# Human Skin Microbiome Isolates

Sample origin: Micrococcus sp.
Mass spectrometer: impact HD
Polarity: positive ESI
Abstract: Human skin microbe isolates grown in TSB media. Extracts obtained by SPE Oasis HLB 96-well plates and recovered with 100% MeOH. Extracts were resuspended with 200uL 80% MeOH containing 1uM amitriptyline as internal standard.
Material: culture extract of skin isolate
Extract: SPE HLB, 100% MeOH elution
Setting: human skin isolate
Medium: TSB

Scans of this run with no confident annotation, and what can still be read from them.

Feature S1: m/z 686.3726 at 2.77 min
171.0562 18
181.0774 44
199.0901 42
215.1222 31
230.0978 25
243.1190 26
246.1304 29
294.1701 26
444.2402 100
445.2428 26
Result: Formula: undetermined. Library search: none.

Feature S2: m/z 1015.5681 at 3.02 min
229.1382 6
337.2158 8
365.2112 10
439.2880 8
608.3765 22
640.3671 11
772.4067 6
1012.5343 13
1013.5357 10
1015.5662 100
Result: Formula: undetermined. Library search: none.

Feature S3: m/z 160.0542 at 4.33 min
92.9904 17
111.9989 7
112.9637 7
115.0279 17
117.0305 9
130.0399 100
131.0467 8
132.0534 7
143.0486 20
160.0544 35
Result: Formula: undetermined. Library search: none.

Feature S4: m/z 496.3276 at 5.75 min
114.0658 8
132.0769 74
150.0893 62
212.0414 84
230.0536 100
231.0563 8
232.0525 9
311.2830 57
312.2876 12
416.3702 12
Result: Mass differences fit SO3 to 416.3702. By mass alone: 114.0658 C4H8N3O+. Formula: undetermined. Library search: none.
